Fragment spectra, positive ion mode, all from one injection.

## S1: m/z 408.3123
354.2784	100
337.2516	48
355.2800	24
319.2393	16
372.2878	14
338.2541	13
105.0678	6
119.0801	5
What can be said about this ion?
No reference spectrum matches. Ranked ion formulas (unconfirmed): C24H42NO4+ (score 0.51, explains 40%). Neutral losses: 3 H2O to 354.2784. Retention 865 s.

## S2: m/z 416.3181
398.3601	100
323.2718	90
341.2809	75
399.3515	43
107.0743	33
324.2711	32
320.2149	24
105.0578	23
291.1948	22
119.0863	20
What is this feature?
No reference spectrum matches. Formula: undetermined. Low-mass fragments fit 119.0863 C9H11+. Retention 1238 s.

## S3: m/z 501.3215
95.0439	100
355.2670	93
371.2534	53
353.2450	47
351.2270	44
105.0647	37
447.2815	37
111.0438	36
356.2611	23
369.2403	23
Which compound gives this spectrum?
Tentative composition C30H45O6+. Some main peaks are unassigned, so the spectrum may be mixed. Retention 1136 s.

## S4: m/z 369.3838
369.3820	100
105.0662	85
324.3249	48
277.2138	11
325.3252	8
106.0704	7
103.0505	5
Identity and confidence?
Tentative composition C23H49N2O+. Retention 1316 s.

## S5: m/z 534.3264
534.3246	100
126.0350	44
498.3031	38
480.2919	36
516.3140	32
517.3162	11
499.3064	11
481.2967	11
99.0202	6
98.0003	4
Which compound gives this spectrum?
Tentative composition C30H48NO5S+. Confidence 0.58. Retention 1232 s.
Candidates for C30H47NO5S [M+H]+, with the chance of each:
Cc1ncsc1CCOC(=O)CCC(C)C1CCC2C3C(O)CC4CC(O)CCC4(C)C3CC(O)C12C (in silico): 0.15
not listed: 0.85

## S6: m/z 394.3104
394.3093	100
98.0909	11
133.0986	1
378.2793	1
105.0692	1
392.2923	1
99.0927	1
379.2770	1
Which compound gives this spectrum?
C27H40NO+; most likely C27H39NO as [M+H]+. No structure assigned. Retention 901 s.

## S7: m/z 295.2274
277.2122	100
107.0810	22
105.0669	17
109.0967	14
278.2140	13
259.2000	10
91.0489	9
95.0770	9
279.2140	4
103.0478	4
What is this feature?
C18H31O3+; most likely C18H30O3 as [M+H]+. No structure assigned. Some main peaks are unassigned, so the spectrum may be mixed. Retention 1070 s.

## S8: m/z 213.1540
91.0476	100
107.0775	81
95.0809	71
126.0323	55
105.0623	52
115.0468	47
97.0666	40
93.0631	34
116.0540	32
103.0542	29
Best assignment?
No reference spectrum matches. Formula: undetermined. Retention 847 s.

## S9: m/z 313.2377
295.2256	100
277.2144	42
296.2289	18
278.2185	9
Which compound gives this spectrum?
C18H33O4+; most likely C18H32O4 as [M+H]+. No structure assigned. Confidence 0.78. Retention 1272 s.

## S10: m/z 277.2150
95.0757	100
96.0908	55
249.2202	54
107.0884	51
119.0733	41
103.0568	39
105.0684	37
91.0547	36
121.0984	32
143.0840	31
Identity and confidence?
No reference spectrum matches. Formula: undetermined. Neutral losses: CO to 249.2202. Low-mass fragments fit 91.0547 C7H7+. Retention 1296 s.

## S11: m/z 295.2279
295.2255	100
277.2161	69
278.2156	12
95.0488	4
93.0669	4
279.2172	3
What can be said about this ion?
C18H31O3+; most likely C18H30O3 as [M+H]+. No structure assigned. A better scan would help confirm this. Confidence 0.92. Retention 1273 s.

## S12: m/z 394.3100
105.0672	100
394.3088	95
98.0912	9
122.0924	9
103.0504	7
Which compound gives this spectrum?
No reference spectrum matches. Ranked ion formulas (unconfirmed): C22H40N3O3+ (score 0.09, explains 86%). Retention 948 s.

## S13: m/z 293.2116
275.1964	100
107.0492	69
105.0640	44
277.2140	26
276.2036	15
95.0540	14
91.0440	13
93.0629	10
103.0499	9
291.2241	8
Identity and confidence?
C18H29O3+; most likely C18H28O3 as [M+H]+. No structure assigned. Some main peaks are unassigned, so the spectrum may be mixed. Retention 1061 s.

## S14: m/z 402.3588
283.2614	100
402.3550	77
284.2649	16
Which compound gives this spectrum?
[M]+ of C23H48NO4; probably 2-hexadecanoyloxyethyl-bis(2-hydroxyethyl)-methylazanium, CCCCCCCCCCCCCCCC(=O)OCC[N+](C)(CCO)CCO or a near isomer. Confidence 0.70. Retention 1231 s.
Candidates, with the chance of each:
2-hexadecanoyloxyethyl-bis(2-hydroxyethyl)-methylazanium, CCCCCCCCCCCCCCCC(=O)OCC[N+](C)(CCO)CCO as [M]+: 0.70
2-[2-[2-(methylamino)ethoxy]ethoxy]ethyl hexadecanoate, CCCCCCCCCCCCCCCC(=O)OCCOCCOCCNC as [M+H]+: 0.03
not listed: 0.27

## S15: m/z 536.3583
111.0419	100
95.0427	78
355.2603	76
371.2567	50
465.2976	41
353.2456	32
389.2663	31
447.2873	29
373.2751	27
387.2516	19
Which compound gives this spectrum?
C30H50NO7+; most likely C30H46O7 as [M+NH4]+. No structure assigned. Retention 1137 s.

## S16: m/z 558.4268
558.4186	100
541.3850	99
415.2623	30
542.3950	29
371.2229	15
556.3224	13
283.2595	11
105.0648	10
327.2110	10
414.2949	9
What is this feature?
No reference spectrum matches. Formula: undetermined. Low-mass fragments fit 105.0648 C3H9N2O2+. Retention 1292 s.

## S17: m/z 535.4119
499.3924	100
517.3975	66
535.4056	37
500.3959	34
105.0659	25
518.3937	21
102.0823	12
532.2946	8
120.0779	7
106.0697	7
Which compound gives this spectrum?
C31H55N2O5+; most likely C31H54N2O5 as [M+H]+. No structure assigned. Confidence 0.81. Retention 1084 s.

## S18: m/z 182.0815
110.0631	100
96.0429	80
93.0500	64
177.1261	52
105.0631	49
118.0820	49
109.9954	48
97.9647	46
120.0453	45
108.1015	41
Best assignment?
C9H12NO3+; most likely C9H11NO3 as [M+H]+. No structure assigned. Some main peaks are unassigned, so the spectrum may be mixed. Retention 828 s.

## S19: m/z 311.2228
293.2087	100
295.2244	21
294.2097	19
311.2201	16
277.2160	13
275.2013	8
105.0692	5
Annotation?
Tentative composition C18H31O4+. A better scan would help confirm this. Retention 1256 s.

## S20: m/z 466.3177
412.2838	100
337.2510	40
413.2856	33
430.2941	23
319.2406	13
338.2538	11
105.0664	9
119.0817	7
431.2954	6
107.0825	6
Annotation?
Tentatively glycocholic acid, CC(CCC(=O)NCC(=O)O)C1CCC2C3C(O)CC4CC(O)CCC4(C)C3CC(O)C12C (C26H43NO6, [M+H]+). Likely class: Steroids and steroid derivatives. Confidence 0.52. Retention 858 s.
Candidates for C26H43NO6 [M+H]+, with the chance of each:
glycocholic acid, CC(CCC(=O)NCC(=O)O)C1CCC2C3C(O)CC4CC(O)CCC4(C)C3CC(O)C12C: 0.52
CC(CCC(=O)NCC(=O)O)C1CCC2C3(O)CCC4CC(O)CCC4(C)C3CC(O)C12C: 0.12
not listed: 0.36

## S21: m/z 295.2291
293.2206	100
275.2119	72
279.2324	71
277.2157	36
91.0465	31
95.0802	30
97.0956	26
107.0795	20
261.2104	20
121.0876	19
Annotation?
Tentative composition C18H31O3+. A better scan would help confirm this. Some main peaks are unassigned, so the spectrum may be mixed. Retention 1188 s.

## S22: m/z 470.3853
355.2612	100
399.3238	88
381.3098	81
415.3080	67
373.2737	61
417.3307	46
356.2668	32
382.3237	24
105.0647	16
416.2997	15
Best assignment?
C27H52NO5+; most likely C27H48O5 as [M+NH4]+. No structure assigned. Some main peaks are unassigned, so the spectrum may be mixed. Retention 1022 s.

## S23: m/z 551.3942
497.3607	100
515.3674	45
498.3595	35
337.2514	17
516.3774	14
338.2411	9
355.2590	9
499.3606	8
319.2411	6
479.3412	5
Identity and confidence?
C32H55O7+; most likely C32H54O7 as [M+H]+. No structure assigned. Likely class: Steroids and steroid derivatives. Confidence 0.79. Retention 1319 s.

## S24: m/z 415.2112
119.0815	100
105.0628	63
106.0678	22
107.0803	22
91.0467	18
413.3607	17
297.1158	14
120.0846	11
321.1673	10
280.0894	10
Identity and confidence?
Tentative composition C24H31O6+. A better scan would help confirm this. Some main peaks are unassigned, so the spectrum may be mixed. Retention 1164 s.

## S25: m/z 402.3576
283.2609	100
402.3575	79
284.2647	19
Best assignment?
Tentative composition C23H48NO4+. A better scan would help confirm this. Retention 1232 s.

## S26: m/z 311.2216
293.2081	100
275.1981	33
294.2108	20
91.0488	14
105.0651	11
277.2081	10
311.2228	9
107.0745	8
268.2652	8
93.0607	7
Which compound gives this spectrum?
C18H31O4+; most likely C18H30O4 as [M+H]+. No structure assigned. Retention 1067 s.

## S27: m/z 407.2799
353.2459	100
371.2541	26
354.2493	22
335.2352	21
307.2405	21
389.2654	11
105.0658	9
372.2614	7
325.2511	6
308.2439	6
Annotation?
Tentative composition C24H39O5+. The call may need more than this one scan. Confidence 0.66. Retention 907 s.

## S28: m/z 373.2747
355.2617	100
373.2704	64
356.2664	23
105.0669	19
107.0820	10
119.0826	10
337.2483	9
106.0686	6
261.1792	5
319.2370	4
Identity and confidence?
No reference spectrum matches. Formula: undetermined. Retention 980 s.

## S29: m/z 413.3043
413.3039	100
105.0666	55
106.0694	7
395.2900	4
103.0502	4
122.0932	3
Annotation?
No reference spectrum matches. Ranked ion formulas (unconfirmed): C22H41N2O5+ (score 0.16, explains 64%). Retention 1076 s.

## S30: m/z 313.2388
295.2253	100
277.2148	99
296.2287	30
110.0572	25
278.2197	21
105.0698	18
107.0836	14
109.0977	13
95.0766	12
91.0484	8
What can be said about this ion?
C18H33O4+; most likely C18H32O4 as [M+H]+. No structure assigned. Confidence 0.84. Retention 960 s.

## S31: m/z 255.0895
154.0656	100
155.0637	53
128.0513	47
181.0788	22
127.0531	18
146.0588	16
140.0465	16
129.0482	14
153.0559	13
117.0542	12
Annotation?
Reads as calcium adduct ion (CaC9H17N3O3+). Confidence 0.50. Retention 854 s.

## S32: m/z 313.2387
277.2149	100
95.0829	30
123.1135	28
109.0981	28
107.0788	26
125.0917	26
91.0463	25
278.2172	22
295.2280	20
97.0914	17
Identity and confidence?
Tentative composition C18H33O4+. Some main peaks are unassigned, so the spectrum may be mixed. Retention 1189 s.

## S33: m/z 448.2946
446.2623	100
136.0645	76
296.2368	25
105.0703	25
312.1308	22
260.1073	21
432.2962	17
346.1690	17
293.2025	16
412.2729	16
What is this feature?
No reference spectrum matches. Formula: undetermined. Neutral losses: 2 H2O to 412.2729. Low-mass fragments fit 105.0703 C8H9+. Retention 820 s.

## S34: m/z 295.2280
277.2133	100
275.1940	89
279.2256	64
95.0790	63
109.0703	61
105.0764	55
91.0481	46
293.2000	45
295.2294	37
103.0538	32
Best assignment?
Tentative composition C18H31O3+. A better scan would help confirm this. Some main peaks are unassigned, so the spectrum may be mixed. Retention 1175 s.

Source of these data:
Organism: Niallia circulans
MS platform: micrOTOF-Q II
Preparation in this study: Cultivation in A1 liquid medium, ethyl acetate extraction, LC-MS on micrOTOF-Q II.
Extract: ethyl acetate
Medium: A1 liquid medium
Material: culture extract
Study: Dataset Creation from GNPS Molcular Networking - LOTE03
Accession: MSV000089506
